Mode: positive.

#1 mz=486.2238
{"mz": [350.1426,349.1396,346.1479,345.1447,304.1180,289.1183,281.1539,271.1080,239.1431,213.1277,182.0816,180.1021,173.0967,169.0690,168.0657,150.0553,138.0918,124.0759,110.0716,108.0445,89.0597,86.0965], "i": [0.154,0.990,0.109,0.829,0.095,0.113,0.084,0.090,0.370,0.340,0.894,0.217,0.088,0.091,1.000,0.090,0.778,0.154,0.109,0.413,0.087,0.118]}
Tentative formulas, best first: C25H32N3O7+ (94% of fragment height). If right, neutral C25H31N3O7, [M+H]+. If C25H32N3O7+: assigned ions: 349.1396 C17H21N2O6+, 345.1447 C18H21N2O5+, 304.1180 C16H18NO5+, 289.1183 C15H17N2O4+, 281.1539 C19H21O2+, 271.1080 C15H15N2O3+, 239.1431 C17H19O+, 213.1277 C15H17O+, 182.0816 C9H12NO3+, 180.1021 C10H14NO2+, 173.0967 C12H13O+, 168.0657 C8H10NO3+, 150.0553 C8H8NO2+, 138.0918 C8H12NO+, 124.0759 C7H10NO+, 110.0716 C5H8N3+, 108.0445 C6H6NO+, 86.0965 C5H12N+. Observed at 3.2 min.

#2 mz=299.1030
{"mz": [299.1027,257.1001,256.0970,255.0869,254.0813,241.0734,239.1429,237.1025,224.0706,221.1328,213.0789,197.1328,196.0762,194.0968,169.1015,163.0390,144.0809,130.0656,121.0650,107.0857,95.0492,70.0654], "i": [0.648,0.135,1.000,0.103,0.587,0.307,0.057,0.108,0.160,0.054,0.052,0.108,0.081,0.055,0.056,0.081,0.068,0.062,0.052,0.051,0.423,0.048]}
Neutral losses: HNCO to 256.0970, CH3NO to 254.0813, C2H5NO2 to 224.0706. Tentative formulas, best first: C16H15N2O4+ (80% of fragment height). If right, neutral C16H14N2O4, [M+H]+. If C16H15N2O4+: main product ions: 256.0970 C15H14NO3+, 254.0813 C15H12NO3+, 237.1025 C15H13N2O+, 224.0706 C14H10NO2+, 196.0762 C13H10NO+, 194.0968 C14H12N+, 169.1015 C13H13+, 163.0390 C9H7O3+, 144.0809 C10H10N+, 130.0656 C9H8N+, 121.0650 C8H9O+, 107.0857 C8H11+, 95.0492 C6H7O+, 70.0654 C4H8N+. Observed at 3.0 min.

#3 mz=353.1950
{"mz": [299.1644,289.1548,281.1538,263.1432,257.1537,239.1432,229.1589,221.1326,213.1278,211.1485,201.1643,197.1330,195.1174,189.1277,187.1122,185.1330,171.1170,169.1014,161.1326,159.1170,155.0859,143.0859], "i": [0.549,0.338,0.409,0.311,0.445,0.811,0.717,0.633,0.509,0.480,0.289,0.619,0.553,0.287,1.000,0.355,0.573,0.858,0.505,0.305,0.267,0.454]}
Likely calcium adduct ion: CaC13H33N2O6+. Estimated probability 0.50. Observed at 3.0 min.

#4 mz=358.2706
{"mz": [313.0568,245.1862,235.1436,228.1789,227.1754,206.1178,200.1844,199.1810,199.1446,166.0865,137.0603,132.1023,126.0917,112.1122,89.1075,89.0599,87.0998,86.0966,84.0810,81.0338,72.0811,55.0548], "i": [0.014,0.057,0.022,0.028,0.134,0.015,0.050,0.393,0.079,0.016,0.021,0.040,0.041,0.022,0.029,0.023,0.053,1.000,0.017,0.018,0.044,0.014], "ann": ["","C12H25N2O3+","","","C12H23N2O2+","","","C11H23N2O+","C10H19N2O2+","","","C6H14NO2+","C7H12NO+","","","","","C5H12N+","","","C4H10N+",""]}
Likely formula C18H35N3O4 ([M+H]+, ion C18H36N3O4+). Estimated probability 0.96. Observed at 3.0 min.
Structure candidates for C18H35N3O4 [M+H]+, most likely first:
- Leu-leu-leu, CC(C)CC(N)C(=O)NC(CC(C)C)C(=O)NC(CC(C)C)C(=O)O 0.15
- Ile-Ile-Ile, CCC(C)C(N)C(=O)NC(C(=O)NC(C(=O)O)C(C)CC)C(C)CC 0.04
- other 0.81

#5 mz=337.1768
{"mz": [319.1659,291.1703,273.1600,231.1491,212.0922,194.0817,182.0816,178.0866,168.0481,166.0865,164.0706,154.0864,152.0708,148.0760,138.0918,136.0762,126.0917,124.0761,95.0857,94.0652,83.0857,55.0548], "i": [0.145,0.158,0.158,0.145,0.122,0.339,0.312,0.098,0.089,1.000,0.371,0.190,0.185,0.511,0.148,0.272,0.206,0.126,0.118,0.192,0.114,0.092], "ann": ["C17H23N2O4+ (H2O lost)","C16H23N2O3+ (CH2O2 lost)","C16H21N2O2+ (CH2O2 + H2O lost)","C14H19N2O+","C10H14NO4+","C10H12NO3+","C9H12NO3+","C10H12NO2+","","C9H12NO2+","C9H10NO2+","C8H12NO2+","C8H10NO2+","C9H10NO+","C8H12NO+","C8H10NO+","C7H12NO+","C7H10NO+","C7H11+","C6H8N+","C6H11+","C4H7+"]}
Likely formula C17H24N2O5 ([M+H]+, ion C17H25N2O5+). Estimated probability 0.83. Observed at 3.0 min.

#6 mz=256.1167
{"mz": [239.0902,238.0863,237.1022,212.1073,212.0991,211.0953,210.0920,196.1036,195.1005,194.0970,182.0881,181.0845,180.0811,164.1070,123.0807,121.0287,112.0759,111.0442,105.0702,93.0700,91.8883,89.0596], "i": [0.065,0.205,0.054,0.039,0.016,0.026,0.040,0.023,0.317,1.000,0.017,0.212,0.713,0.015,0.036,0.018,0.028,0.024,0.014,0.018,0.014,0.020], "ann": ["","","","","","","","","","C14H12N+ (C2H6S lost)","","","C13H10N+ (C3H8S lost)","","","","","","","","",""]}
Tentative composition C16H18NS+. Estimated probability 0.59. Observed at 3.3 min.

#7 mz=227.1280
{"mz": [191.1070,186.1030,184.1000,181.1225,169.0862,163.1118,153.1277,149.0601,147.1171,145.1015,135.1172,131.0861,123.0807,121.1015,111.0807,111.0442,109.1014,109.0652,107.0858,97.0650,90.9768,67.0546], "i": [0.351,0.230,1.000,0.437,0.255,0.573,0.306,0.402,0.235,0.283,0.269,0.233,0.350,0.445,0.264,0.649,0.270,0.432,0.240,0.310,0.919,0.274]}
Neutral losses: 2 H2O to 191.1070, CH2O2 to 181.1225, CH2O2 + H2O to 163.1118, C2H2O3 to 153.1277. Fragments with one fitting formula: 169.0862 C9H13O3+, 163.1118 C11H15O+, 153.1277 C10H17O+, 147.1171 C11H15+, 135.1172 C10H15+, 123.0807 C8H11O+, 121.1015 C9H13+, 111.0807 C7H11O+, 111.0442 C6H7O2+, 109.1014 C8H13+, 109.0652 C7H9O+, 107.0858 C8H11+, 97.0650 C6H9O+, 67.0546 C5H7+. Observed at 3.3 min.

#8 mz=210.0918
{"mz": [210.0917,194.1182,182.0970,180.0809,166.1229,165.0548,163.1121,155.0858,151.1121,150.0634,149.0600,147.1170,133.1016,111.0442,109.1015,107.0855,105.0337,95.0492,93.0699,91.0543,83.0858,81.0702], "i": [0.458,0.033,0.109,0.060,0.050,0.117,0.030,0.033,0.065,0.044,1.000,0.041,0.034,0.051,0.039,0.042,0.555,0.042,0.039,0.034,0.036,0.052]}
Neutral losses: CO to 182.0970. Observed at 3.3 min.

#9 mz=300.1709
{"mz": [267.1229,257.1004,256.1165,256.0970,255.1130,254.1007,249.1124,239.0907,238.0865,237.1025,212.1076,211.0952,210.0914,207.1021,195.1004,194.0970,181.0844,180.0811,148.0759,133.0651,107.0494,86.0965], "i": [0.059,0.150,0.145,0.740,1.000,0.065,0.049,0.080,0.339,0.086,0.066,0.070,0.052,0.083,0.142,0.977,0.107,0.512,0.056,0.039,0.053,0.053], "ann": ["","","","","C15H15N2O2+ (C2H7N lost)","","","","","C15H13N2O+ (C2H9NO lost)","C14H14NO+ (C3H8N2O lost)","","C14H12NO+ (C3H10N2O lost)","","","C14H12N+","","C13H10N+","C9H10NO+","","C7H7O+","C5H12N+"]}
Tentative composition C17H22N3O2+. Estimated probability 0.89. Observed at 3.3 min.

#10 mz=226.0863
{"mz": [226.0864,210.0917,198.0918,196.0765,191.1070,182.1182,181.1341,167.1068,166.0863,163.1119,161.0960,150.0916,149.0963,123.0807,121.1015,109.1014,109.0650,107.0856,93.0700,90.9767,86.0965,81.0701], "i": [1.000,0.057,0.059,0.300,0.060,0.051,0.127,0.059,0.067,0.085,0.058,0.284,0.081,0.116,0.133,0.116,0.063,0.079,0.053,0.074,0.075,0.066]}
Tentative composition C14H12NO2+. The call may need more than this one scan. Observed at 2.9 min.

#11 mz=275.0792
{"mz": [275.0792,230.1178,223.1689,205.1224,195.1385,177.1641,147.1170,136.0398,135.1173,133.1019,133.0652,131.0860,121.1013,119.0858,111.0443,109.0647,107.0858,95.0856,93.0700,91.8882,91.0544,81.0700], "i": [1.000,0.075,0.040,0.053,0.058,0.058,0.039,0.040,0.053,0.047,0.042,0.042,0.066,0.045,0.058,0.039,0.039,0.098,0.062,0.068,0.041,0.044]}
Ion formula C15H12N2NaO2+; adduct and structure open. Another ion of the same compound would help confirm this. Observed at 3.2 min.

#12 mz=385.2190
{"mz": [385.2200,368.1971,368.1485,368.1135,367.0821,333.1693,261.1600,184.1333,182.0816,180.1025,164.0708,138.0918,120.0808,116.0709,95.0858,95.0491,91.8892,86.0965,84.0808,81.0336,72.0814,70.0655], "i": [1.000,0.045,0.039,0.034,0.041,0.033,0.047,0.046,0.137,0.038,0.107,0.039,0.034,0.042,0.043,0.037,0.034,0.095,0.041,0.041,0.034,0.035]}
Fragments with one fitting formula: 138.0918 C8H12NO+, 120.0808 C8H10N+, 116.0709 C5H10NO2+, 95.0858 C7H11+, 95.0491 C6H7O+, 86.0965 C5H12N+, 84.0808 C5H10N+, 81.0336 C5H5O+, 72.0814 C4H10N+, 70.0655 C4H8N+. Often a marker: 120.0808 (phenylalanine immonium), 86.0965 (leucine or isoleucine immonium), 84.0808 (lysine or pipecolate immonium); isomers are possible. Observed at 3.1 min.

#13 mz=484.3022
{"mz": [484.3021,335.1857,317.1753,299.1641,281.1538,257.1537,239.1434,229.1589,221.1326,213.1280,211.1486,197.1331,195.1174,187.1121,171.1172,169.1014,156.0769,147.1171,145.1015,143.0858,110.0715,86.0965], "i": [1.000,0.395,0.344,0.465,0.447,0.708,0.615,0.560,0.519,0.525,0.434,0.820,0.331,0.806,0.527,0.501,0.441,0.398,0.545,0.348,0.820,0.477], "ann": ["C24H42N3O7+ precursor","C19H27O5+","","","","C17H21O2+","C17H19O+","C16H21O+","C17H17+","C15H17O+","C16H19+","C15H17+","C15H15+","C13H15O+","C13H15+","C13H13+","C6H10N3O2+","C11H15+","C11H13+","C11H11+","C5H8N3+","C5H12N+"]}
Likely formula C24H41N3O7 ([M+H]+, ion C24H42N3O7+). Likely class: Carboxylic acids and derivatives. This scan alone may not settle the call. Estimated probability 0.77. Observed at 3.0 min.

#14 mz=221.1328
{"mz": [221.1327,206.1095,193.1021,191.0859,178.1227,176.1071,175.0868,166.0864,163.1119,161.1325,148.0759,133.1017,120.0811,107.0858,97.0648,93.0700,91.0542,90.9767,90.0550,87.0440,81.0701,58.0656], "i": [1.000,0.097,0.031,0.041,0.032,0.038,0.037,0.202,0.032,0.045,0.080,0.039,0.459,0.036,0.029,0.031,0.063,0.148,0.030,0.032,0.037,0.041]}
Fragments with one fitting formula: 91.0542 C7H7+, 90.0550 C3H8NO2+, 87.0440 C4H7O2+, 58.0656 C3H8N+. Observed at 3.1 min.

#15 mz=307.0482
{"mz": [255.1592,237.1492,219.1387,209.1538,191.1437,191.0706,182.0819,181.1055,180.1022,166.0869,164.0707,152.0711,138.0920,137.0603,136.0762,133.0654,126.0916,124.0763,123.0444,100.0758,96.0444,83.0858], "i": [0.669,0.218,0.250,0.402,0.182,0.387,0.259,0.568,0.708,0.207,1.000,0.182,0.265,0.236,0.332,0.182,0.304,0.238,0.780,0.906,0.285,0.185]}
Tentative composition C15H12KN2O3+. Another ion of the same compound would help confirm this. Observed at 3.0 min.

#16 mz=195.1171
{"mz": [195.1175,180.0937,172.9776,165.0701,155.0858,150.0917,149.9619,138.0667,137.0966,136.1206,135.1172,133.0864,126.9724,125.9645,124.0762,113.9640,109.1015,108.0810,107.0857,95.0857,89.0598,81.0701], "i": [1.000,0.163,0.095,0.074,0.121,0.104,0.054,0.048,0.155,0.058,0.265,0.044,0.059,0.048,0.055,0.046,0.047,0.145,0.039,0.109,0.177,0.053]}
Tentative composition C15H15+. The call may need more than this one scan. Observed at 3.1 min.

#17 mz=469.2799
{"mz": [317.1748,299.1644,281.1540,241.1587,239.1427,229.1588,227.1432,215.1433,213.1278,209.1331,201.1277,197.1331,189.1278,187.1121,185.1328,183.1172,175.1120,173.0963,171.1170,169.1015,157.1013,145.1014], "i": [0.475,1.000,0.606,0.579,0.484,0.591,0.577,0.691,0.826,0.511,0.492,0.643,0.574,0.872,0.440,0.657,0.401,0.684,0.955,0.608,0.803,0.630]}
Fragments with one fitting formula: 171.1170 C13H15+, 169.1015 C13H13+, 157.1013 C12H13+, 145.1014 C11H13+. Observed at 2.9 min.

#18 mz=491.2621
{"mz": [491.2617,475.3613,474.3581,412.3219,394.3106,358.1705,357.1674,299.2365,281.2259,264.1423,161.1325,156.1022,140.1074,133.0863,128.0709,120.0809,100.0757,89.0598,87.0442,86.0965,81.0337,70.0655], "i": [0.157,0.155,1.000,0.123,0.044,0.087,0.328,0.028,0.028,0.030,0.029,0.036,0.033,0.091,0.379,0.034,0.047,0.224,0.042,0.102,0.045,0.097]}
Fragments with one fitting formula: 133.0863 C6H13O3+, 128.0709 C6H10NO2+, 89.0598 C4H9O2+, 86.0965 C5H12N+, 70.0655 C4H8N+. Often a marker: 89.0598 (polyethylene glycol unit); isomers are possible. Observed at 3.2 min.

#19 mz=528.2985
{"mz": [511.2919,510.2898,430.3328,412.3210,331.1547,303.1537,302.1503,255.2102,177.1119,161.1327,133.0862,133.0650,113.0600,111.0444,95.0492,90.0631,89.0598,87.0442,86.0966,73.0287,72.0811,70.0654], "i": [0.069,0.113,0.071,0.145,0.067,0.044,0.177,0.057,0.059,0.125,0.378,0.092,0.050,0.056,0.078,0.084,1.000,0.208,0.136,0.071,0.059,0.222], "ann": ["","C27H44NO6S+ (H2O lost)","C27H44NO3+ (H2O4S lost)","","","","","C19H27+","","C12H17+","","C9H9O+","C6H9O2+","C6H7O2+","C6H7O+","","","C4H7O2+","C5H12N+","C3H5O2+","C4H10N+","C4H8N+"]}
Likely formula C27H45NO7S ([M+H]+, ion C27H46NO7S+). This scan alone may not settle the call. Estimated probability 0.77. Observed at 3.2 min.

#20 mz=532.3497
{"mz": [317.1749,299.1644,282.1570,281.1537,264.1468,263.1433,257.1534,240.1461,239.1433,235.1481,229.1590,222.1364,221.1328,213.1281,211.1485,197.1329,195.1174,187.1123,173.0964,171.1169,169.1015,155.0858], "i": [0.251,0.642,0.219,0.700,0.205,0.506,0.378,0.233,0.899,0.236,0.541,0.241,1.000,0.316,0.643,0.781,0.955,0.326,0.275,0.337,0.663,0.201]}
Fragments with one fitting formula: 171.1169 C13H15+, 169.1015 C13H13+, 155.0858 C12H11+. Observed at 3.0 min.

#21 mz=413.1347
{"mz": [396.1271,395.1240,377.1133,304.1166,303.1129,280.1165,279.1130,249.1022,238.1058,238.0880,237.1023,221.0792,220.0758,195.1004,194.0969,193.0846,192.0812,141.0187,140.0346], "i": [0.013,0.059,0.022,0.017,0.078,0.011,0.068,0.012,0.105,0.016,0.599,0.097,0.555,0.038,0.249,0.156,1.000,0.014,0.020], "ann": ["","C21H19N2O6+ (H2O lost)","","","C19H15N2O2+","","C17H15N2O2+","","","","C15H13N2O+","","C15H10NO+","","C14H12N+","","C14H10N+","",""]}
[M+H]+ of C21H20N2O7; best candidate, uncertain: carbamazepine N-glucuronide, O=C(O)C1OC(NC(=O)N2c3ccccc3C=Cc3ccccc32)C(O)C(O)C1O. Likely class: Benzazepines. Estimated probability 0.54. Observed at 3.2 min.
Structure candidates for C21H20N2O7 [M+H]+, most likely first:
- carbamazepine N-glucuronide, O=C(O)C1OC(NC(=O)N2c3ccccc3C=Cc3ccccc32)C(O)C(O)C1O 0.54
- O=C(O)C1OC(O)C(NC(=O)N2c3ccccc3C=Cc3ccccc32)C(O)C1O (in silico) 0.03
- other 0.43

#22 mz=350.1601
{"mz": [225.1318,224.1283,196.0974,182.0817,166.0582,165.0549,164.0707,152.0789,151.0756,142.0502,137.0601,134.0685,133.1014,133.0652,124.0760,124.0476,123.0443,121.0650,114.0552,108.0810,107.0493,105.0701], "i": [0.033,0.132,0.034,0.105,0.045,0.370,0.132,0.020,0.177,0.052,0.018,0.093,0.018,1.000,0.018,0.028,0.339,0.018,0.026,0.017,0.040,0.078], "ann": ["","C12H18NO3+","","C9H12NO3+","","C9H9O3+","C9H10NO2+","","C9H11O2+","","","","","C9H9O+","","","C7H7O2+","","","","C7H7O+","C8H9+"]}
Likely formula C18H20O6 ([M+NH4]+, ion C18H24NO6+). Estimated probability 0.77. Observed at 3.3 min.
Structure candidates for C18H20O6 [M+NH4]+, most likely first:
- O=C(CCc1ccc(O)c(O)c1)OCCC(O)c1ccc(O)cc1 (in silico) 0.12
- other 0.88
